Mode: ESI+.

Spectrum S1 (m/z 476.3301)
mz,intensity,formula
153.194,6,
235.053,28,
235.074,6,
291.114,51,C16H20O3P+ loss of C12H27N
347.177,100,C20H28O3P+ loss of C8H19N
369.319,6,
403.239,19,C24H36O3P+ loss of C4H11N
459.297,9,
Call: [M+NH4]+ of C28H43O3P; best candidate, uncertain: bis(2,4-ditert-butylphenyl) hydrogen phosphite, CC(C)(C)c1ccc(OP(O)Oc2ccc(C(C)(C)C)cc2C(C)(C)C)c(C(C)(C)C)c1. Likely class: Benzene and substituted derivatives. (p = 0.56). Observed at 512 s.
Possible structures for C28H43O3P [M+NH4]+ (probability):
  bis(2,4-ditert-butylphenyl) hydrogen phosphite, CC(C)(C)c1ccc(OP(O)Oc2ccc(C(C)(C)C)cc2C(C)(C)C)c(C(C)(C)C)c1, p=0.56
  none of these, p=0.44

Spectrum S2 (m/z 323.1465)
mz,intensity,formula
80.928,4,
123.042,4,C5H8NaO2+
135.986,4,
235.131,14,C12H20NaO3+ loss of C3H4O3
265.105,39,C12H18NaO5+ loss of C3H6O
277.139,5,
323.147,100,C15H24NaO6+ precursor
Call: Ion formula C15H24NaO6+; adduct and structure open. A better scan would help confirm this. (p = 0.93). Observed at 513 s.

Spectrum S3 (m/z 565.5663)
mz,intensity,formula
281.295,26,C18H37N2+
282.279,100,C18H36NO+
299.305,17,C18H39N2O+
309.326,28,C20H41N2+
310.310,94,C20H40NO+
327.337,17,C20H43N2O+
565.565,13,C36H73N2O2+ precursor
Call: [M+H]+ of C36H72N2O2; probably N-[2-(hexadecanoylamino)ethyl]octadecanamide, CCCCCCCCCCCCCCCCCC(=O)NCCNC(=O)CCCCCCCCCCCCCCC or a near isomer. Likely class: Fatty Acyls. (p = 0.73). Observed at 515 s.
Possible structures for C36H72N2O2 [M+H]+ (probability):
  N-[2-(hexadecanoylamino)ethyl]octadecanamide, CCCCCCCCCCCCCCCCCC(=O)NCCNC(=O)CCCCCCCCCCCCCCC, p=0.73
  none of these, p=0.27

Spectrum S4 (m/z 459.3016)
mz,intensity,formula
235.052,94,C12H12O3P+
291.114,84,C16H20O3P+ loss of C12H24
296.680,3,
347.177,100,C20H28O3P+ loss of C8H16
403.240,16,C24H36O3P+ loss of C4H8
Call: Likely formula C28H43O3P ([M+H]+, ion C28H44O3P+). Likely class: Benzene and substituted derivatives. (p = 0.90). Observed at 517 s.
Possible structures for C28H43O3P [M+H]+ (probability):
  bis(2,4-ditert-butylphenyl) hydrogen phosphite, CC(C)(C)c1ccc(OP(O)Oc2ccc(C(C)(C)C)cc2C(C)(C)C)c(C(C)(C)C)c1, p=0.49
  bis(3,5-ditert-butylphenyl) hydrogen phosphite, CC(C)(C)c1cc(OP(O)Oc2cc(C(C)(C)C)cc(C(C)(C)C)c2)cc(C(C)(C)C)c1, p=0.03
  bis(3,4-ditert-butylphenyl) hydrogen phosphite, CC(C)(C)c1ccc(OP(O)Oc2ccc(C(C)(C)C)c(C(C)(C)C)c2)cc1C(C)(C)C, p=0.03
  none of these, p=0.45

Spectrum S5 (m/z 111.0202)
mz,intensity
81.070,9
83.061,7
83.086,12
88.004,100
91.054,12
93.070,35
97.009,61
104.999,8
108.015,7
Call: No annotation. Observed at 519 s.

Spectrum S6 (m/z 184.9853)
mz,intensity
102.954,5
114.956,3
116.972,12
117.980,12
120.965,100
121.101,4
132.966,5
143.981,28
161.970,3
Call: Likely inorganic or metal-containing ion. (p = 0.80). Observed at 520 s.

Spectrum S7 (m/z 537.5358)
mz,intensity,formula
281.295,26,C18H37N2+
282.279,100,C18H36NO+
299.305,15,C18H39N2O+
537.535,5,C34H69N2O2+ precursor
Call: [M+H]+ of C34H68N2O2; probably N-[2-(hexadecanoylamino)ethyl]hexadecanamide, CCCCCCCCCCCCCCCC(=O)NCCNC(=O)CCCCCCCCCCCCCCC or a near isomer. Likely class: Fatty Acyls. (p = 0.73). Observed at 521 s.
Possible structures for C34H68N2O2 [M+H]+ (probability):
  N-[2-(hexadecanoylamino)ethyl]hexadecanamide, CCCCCCCCCCCCCCCC(=O)NCCNC(=O)CCCCCCCCCCCCCCC, p=0.73
  2-hexyl-N-[2-(2-hexyldecanoylamino)ethyl]decanamide, CCCCCCCCC(CCCCCC)C(=O)NCCNC(=O)C(CCCCCC)CCCCCCCC, p=0.04
  none of these, p=0.23

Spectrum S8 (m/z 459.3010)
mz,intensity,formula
95.049,3,
235.052,89,C12H12O3P+
291.082,4,
291.114,77,C16H20O3P+ loss of C12H24
347.177,100,C20H28O3P+ loss of C8H16
403.241,12,C24H36O3P+ loss of C4H8
Call: Likely formula C28H43O3P ([M+H]+, ion C28H44O3P+). (p = 0.90). Observed at 522 s.
Possible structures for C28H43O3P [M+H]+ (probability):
  bis(2,4-ditert-butylphenyl) hydrogen phosphite, CC(C)(C)c1ccc(OP(O)Oc2ccc(C(C)(C)C)cc2C(C)(C)C)c(C(C)(C)C)c1, p=0.49
  bis(3,5-ditert-butylphenyl) hydrogen phosphite, CC(C)(C)c1cc(OP(O)Oc2cc(C(C)(C)C)cc(C(C)(C)C)c2)cc(C(C)(C)C)c1, p=0.03
  bis(3,4-ditert-butylphenyl) hydrogen phosphite, CC(C)(C)c1ccc(OP(O)Oc2ccc(C(C)(C)C)c(C(C)(C)C)c2)cc1C(C)(C)C, p=0.03
  none of these, p=0.45

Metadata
MS platform: Q Exactive
Run type: blank
Dataset: Homechem LCMS data
